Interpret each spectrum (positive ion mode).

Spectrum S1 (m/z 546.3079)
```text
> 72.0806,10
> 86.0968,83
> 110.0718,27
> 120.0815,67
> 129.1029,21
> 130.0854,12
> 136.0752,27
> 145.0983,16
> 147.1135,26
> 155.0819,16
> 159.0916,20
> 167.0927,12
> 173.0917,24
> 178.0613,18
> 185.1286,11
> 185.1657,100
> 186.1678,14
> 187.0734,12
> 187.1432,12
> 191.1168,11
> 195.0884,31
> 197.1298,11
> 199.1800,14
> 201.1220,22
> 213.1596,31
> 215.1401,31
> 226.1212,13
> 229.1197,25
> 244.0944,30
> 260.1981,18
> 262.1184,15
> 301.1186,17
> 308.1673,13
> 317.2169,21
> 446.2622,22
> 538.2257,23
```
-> Fragments with one fitting formula: 173.0917 C7H13N2O3+, 159.0916 C10H11N2+, 155.0819 C7H11N2O2+, 86.0968 C5H12N+, 72.0806 C4H10N+. Possible markers: 159.0916 (tryptophan immonium), 86.0968 (leucine or isoleucine immonium). Retention 201 s.

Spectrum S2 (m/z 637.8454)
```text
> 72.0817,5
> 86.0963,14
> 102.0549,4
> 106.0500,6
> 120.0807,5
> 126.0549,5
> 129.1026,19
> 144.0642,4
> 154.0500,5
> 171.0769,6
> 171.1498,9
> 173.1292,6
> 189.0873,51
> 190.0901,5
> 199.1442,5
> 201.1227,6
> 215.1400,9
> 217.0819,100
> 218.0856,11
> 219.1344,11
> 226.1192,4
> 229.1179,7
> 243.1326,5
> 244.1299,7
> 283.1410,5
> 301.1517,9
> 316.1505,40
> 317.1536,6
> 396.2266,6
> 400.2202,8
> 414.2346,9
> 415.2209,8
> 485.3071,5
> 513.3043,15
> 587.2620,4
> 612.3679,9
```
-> Fragments with one fitting formula: 171.1498 C9H19N2O+, 106.0500 C3H8NO3+, 86.0963 C5H12N+, 72.0817 C4H10N+. Retention 202 s.

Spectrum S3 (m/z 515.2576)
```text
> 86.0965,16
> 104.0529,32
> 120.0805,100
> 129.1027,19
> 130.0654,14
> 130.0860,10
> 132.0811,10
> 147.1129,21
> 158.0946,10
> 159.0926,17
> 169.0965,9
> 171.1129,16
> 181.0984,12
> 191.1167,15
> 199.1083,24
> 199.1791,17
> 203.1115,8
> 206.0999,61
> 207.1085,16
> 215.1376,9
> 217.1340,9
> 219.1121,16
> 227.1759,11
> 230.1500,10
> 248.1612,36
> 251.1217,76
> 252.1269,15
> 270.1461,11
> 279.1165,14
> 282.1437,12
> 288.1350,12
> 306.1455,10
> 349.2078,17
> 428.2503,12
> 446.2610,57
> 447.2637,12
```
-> Fragments with one fitting formula: 147.1129 C6H15N2O2+, 132.0811 C9H10N+, 130.0654 C9H8N+, 86.0965 C5H12N+. Possible markers: 86.0965 (leucine or isoleucine immonium). Candidate ion formulas, none certain: C28H39N2O5S+ 0.18. Retention 203 s.

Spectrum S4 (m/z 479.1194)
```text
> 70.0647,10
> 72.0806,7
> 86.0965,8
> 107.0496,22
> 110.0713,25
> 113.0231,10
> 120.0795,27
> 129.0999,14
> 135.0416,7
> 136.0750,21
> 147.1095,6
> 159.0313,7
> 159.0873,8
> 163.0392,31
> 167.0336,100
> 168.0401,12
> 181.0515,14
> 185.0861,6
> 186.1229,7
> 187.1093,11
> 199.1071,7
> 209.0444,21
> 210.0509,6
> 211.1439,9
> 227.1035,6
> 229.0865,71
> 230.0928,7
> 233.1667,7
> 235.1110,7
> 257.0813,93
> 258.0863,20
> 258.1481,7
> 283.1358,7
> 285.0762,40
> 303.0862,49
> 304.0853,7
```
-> Neutral losses: C6H8O6 to 303.0862. Fragments with one fitting formula: 168.0401 C6H6N3O3+, 113.0231 C5H5O3+, 110.0713 C5H8N3+, 107.0496 C7H7O+, 86.0965 C5H12N+, 72.0806 C4H10N+, 70.0647 C4H8N+. Possible markers: 110.0713 (histidine immonium). Retention 204 s.

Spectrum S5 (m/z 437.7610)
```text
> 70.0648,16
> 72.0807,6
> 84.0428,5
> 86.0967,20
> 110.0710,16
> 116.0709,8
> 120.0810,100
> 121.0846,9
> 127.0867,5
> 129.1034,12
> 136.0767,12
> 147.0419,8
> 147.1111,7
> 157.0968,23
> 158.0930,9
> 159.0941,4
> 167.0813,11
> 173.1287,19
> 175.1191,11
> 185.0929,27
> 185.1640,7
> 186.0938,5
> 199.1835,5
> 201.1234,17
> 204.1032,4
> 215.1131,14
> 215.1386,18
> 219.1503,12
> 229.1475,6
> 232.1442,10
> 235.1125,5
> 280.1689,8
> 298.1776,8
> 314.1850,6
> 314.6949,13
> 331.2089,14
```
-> Fragments with one fitting formula: 136.0767 C8H10NO+, 116.0709 C5H10NO2+, 110.0710 C5H8N3+, 86.0967 C5H12N+, 72.0807 C4H10N+, 70.0648 C4H8N+. Possible markers: 110.0710 (histidine immonium), 86.0967 (leucine or isoleucine immonium), 70.0648 (proline immonium). Retention 205 s.

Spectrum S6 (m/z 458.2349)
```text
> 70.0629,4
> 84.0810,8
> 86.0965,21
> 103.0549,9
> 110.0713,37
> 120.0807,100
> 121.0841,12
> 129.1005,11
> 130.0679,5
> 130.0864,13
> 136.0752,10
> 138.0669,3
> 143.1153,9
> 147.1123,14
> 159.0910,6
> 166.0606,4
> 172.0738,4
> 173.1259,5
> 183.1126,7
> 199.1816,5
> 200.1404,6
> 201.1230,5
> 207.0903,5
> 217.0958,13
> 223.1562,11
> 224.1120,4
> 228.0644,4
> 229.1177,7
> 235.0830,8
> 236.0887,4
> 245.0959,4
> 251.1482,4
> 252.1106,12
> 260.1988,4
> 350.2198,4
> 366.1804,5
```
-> Fragments with one fitting formula: 159.0910 C10H11N2+, 147.1123 C6H15N2O2+, 110.0713 C5H8N3+, 103.0549 C8H7+, 86.0965 C5H12N+, 84.0810 C5H10N+. Possible markers: 110.0713 (histidine immonium), 86.0965 (leucine or isoleucine immonium). Retention 205 s.

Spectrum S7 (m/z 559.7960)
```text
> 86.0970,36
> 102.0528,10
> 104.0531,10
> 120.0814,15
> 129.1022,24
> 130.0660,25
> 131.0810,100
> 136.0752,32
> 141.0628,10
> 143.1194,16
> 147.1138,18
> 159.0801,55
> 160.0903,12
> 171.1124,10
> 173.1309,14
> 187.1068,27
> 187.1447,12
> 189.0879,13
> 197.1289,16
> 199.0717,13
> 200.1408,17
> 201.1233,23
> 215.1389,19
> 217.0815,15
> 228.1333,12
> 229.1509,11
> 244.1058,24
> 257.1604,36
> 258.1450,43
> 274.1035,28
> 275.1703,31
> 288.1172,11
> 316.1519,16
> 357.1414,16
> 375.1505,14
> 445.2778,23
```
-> Fragments with one fitting formula: 131.0810 C5H11N2O2+, 130.0660 C9H8N+, 86.0970 C5H12N+. Possible markers: 130.0660 (indole methylene), 86.0970 (leucine or isoleucine immonium). Retention 205 s.

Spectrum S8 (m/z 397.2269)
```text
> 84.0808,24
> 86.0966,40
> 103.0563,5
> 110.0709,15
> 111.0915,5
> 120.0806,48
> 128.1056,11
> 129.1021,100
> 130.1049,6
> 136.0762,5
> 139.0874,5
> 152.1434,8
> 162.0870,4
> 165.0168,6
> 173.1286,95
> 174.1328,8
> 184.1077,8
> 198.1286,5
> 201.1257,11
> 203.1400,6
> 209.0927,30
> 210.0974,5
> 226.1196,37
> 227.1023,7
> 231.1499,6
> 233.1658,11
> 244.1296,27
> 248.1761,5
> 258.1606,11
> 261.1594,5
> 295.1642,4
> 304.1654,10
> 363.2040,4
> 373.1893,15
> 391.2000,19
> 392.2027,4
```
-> Fragments with one fitting formula: 152.1434 C10H18N+, 139.0874 C7H11N2O+, 110.0709 C5H8N3+, 86.0966 C5H12N+, 84.0808 C5H10N+. Possible markers: 86.0966 (leucine or isoleucine immonium), 84.0808 (lysine or pipecolate immonium). Candidate ion formulas, none certain: C19H33N4O3S+ 0.09. Retention 206 s.

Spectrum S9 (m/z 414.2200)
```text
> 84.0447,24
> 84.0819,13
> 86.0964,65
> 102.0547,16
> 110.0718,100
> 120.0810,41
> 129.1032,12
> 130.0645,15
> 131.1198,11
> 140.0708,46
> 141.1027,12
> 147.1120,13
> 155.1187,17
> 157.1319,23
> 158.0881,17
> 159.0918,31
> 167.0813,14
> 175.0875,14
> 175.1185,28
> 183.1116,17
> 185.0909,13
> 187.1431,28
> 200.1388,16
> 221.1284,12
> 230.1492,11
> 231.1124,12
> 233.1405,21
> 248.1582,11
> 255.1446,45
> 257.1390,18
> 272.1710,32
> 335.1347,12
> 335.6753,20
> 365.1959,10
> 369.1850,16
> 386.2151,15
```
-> Fragments with one fitting formula: 159.0918 C10H11N2+, 155.1187 C8H15N2O+, 141.1027 C7H13N2O+, 140.0708 C7H10NO2+, 130.0645 C9H8N+, 102.0547 C4H8NO2+, 86.0964 C5H12N+, 84.0447 C4H6NO+. Possible markers: 159.0918 (tryptophan immonium), 86.0964 (leucine or isoleucine immonium), 84.0447 (glutamate or glutamine fragment). Retention 207 s.

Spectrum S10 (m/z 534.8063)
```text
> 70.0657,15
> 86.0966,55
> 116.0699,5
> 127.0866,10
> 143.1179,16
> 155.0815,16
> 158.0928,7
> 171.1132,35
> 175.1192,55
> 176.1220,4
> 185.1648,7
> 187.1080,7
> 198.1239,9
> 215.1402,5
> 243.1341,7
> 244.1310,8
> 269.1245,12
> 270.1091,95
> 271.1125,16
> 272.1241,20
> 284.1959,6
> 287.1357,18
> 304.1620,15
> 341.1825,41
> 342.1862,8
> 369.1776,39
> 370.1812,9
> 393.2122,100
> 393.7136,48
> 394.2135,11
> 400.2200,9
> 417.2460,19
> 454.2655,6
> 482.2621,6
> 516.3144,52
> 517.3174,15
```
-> Fragments with one fitting formula: 86.0966 C5H12N+, 70.0657 C4H8N+. Possible markers: 86.0966 (leucine or isoleucine immonium), 70.0657 (proline immonium). Retention 210 s.

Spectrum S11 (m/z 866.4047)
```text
> 120.0808,7
> 147.1122,3 "C6H15N2O2+"
> 159.0919,9 "C10H11N2+"
> 246.1087,2
> 260.1400,2 "C14H18N3O2+"
> 261.1242,6 "C14H17N2O3+"
> 263.1028,6
> 288.1350,2 "C15H18N3O3+"
> 288.1713,2 "C16H22N3O2+"
> 315.1816,2
> 316.1661,3 "C17H22N3O3+"
> 320.1239,4 "C15H18N3O5+"
> 333.1925,19
> 334.1951,4
> 375.1684,2
> 376.1508,9
> 377.1492,2
> 403.1619,2
> 433.1718,10
> 434.1745,2
> 434.2406,4
> 435.2427,2
> 473.2513,2
> 488.2158,2
> 491.2603,12
> 492.2637,3
> 506.2229,3
> 516.2087,5
> 517.2118,2
> 534.2197,7
> 535.2220,2
> 606.2873,4
> 702.2847,2 "C30H40N9O11+ (loss of C11H16O)"
> 753.3553,2 "C36H49N8O10+ (loss of C5H7NO2)"
> 848.3927,3 "C41H54N9O11+ (loss of H2O)"
> 866.4041,100 "C41H56N9O12+ precursor"
```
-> Ion formula probably C41H56N9O12+. Estimated probability 0.64. Retention 210 s.

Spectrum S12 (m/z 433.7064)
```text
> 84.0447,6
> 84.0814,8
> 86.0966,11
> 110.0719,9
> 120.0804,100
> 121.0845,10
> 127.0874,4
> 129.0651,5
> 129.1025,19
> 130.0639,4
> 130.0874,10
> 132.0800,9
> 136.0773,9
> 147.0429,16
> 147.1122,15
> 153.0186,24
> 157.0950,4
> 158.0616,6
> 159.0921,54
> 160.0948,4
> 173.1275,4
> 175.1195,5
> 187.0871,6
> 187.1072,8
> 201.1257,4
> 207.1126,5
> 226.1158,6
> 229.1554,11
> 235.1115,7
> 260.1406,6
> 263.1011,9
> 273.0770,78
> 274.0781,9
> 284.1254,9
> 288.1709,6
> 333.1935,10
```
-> Fragments with one fitting formula: 159.0921 C10H11N2+, 147.1122 C6H15N2O2+, 132.0800 C9H10N+, 129.0651 C5H9N2O2+, 86.0966 C5H12N+, 84.0814 C5H10N+, 84.0447 C4H6NO+. Possible markers: 159.0921 (tryptophan immonium). Retention 210 s.

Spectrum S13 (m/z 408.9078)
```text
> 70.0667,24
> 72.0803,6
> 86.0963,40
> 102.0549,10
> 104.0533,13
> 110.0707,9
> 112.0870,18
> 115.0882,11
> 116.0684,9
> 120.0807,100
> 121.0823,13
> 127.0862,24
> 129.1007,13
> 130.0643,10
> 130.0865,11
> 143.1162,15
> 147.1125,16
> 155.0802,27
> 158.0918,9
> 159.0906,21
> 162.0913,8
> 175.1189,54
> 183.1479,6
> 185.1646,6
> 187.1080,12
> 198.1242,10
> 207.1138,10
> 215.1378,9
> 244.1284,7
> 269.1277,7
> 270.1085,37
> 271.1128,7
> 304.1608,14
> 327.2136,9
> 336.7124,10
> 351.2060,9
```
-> Fragments with one fitting formula: 158.0918 C6H12N3O2+, 147.1125 C6H15N2O2+, 130.0865 C6H12NO2+, 110.0707 C5H8N3+, 102.0549 C4H8NO2+, 86.0963 C5H12N+, 72.0803 C4H10N+. Possible markers: 86.0963 (leucine or isoleucine immonium). Retention 211 s.

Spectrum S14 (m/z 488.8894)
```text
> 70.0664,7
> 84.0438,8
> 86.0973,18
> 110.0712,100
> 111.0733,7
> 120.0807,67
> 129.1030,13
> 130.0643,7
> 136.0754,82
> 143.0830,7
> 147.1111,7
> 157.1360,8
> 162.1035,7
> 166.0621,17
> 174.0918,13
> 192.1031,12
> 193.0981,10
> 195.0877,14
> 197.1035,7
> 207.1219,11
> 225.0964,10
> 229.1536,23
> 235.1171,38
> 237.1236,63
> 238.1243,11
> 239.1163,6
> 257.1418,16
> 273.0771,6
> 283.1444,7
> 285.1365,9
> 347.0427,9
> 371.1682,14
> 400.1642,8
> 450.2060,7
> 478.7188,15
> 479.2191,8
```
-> Fragments with one fitting formula: 110.0712 C5H8N3+, 86.0973 C5H12N+, 84.0438 C4H6NO+. Possible markers: 110.0712 (histidine immonium), 86.0973 (leucine or isoleucine immonium). Retention 213 s.

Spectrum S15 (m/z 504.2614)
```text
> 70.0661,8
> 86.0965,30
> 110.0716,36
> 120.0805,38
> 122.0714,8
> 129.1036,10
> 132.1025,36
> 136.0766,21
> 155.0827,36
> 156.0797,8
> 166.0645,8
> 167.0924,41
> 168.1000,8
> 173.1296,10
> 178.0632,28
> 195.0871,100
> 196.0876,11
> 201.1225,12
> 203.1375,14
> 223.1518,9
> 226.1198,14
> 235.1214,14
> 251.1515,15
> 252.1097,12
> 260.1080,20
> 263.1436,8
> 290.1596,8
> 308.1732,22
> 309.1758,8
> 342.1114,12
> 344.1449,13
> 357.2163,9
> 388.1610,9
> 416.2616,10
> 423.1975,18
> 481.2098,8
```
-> Fragments with one fitting formula: 136.0766 C8H10NO+, 132.1025 C6H14NO2+, 86.0965 C5H12N+, 70.0661 C4H8N+. Possible markers: 136.0766 (tyrosine immonium), 86.0965 (leucine or isoleucine immonium). Retention 214 s.

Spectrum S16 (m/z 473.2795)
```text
> 70.0657,10 "C4H8N+"
> 72.0813,5 "C4H10N+"
> 86.0967,9 "C5H12N+"
> 110.0703,10
> 112.0862,5 "C5H10N3+"
> 120.0808,100
> 121.0838,11
> 129.1028,5
> 136.0734,5
> 143.1181,69 "C7H15N2O+"
> 144.1214,5
> 157.0981,19 "C7H13N2O2+"
> 158.0926,11 "C6H12N3O2+"
> 159.0895,6
> 167.0827,12
> 171.1128,26 "C8H15N2O2+"
> 173.1290,17 "C8H17N2O2+"
> 175.1191,30 "C6H15N4O2+"
> 185.0920,37 "C8H13N2O3+"
> 185.1622,5
> 201.1243,16 "C9H17N2O3+"
> 215.1152,16
> 215.1382,7 "C10H19N2O3+"
> 217.1335,7 "C13H17N2O+"
> 232.1414,9
> 245.1295,8 "C14H17N2O2+"
> 280.1653,14 "C14H22N3O3+ (loss of C8H19NO2S)"
> 298.1780,19
> 314.1483,4
> 314.1831,14
> 314.6934,33
> 315.1933,13 "C15H27N2O5+ (loss of C7H14N2S)"
> 331.2107,20
> 388.2267,6 "C18H34N3O4S+ (loss of C4H7NO)"
> 444.2936,17
> 445.2971,7
```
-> C22H41N4O5S+; most likely C22H40N4O5S as [M+H]+. No structure assigned. A better scan would help confirm this. Estimated probability 0.78. Retention 215 s.

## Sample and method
Source: Mus musculus
Instrument: impact
Preparation in this study: C18 reversed-phase UHPLC, Bruker Maxis Impact QTOF, positive polarity data-dependent MS/MS; 5 µL injection; samples in 96-well plates.
Method: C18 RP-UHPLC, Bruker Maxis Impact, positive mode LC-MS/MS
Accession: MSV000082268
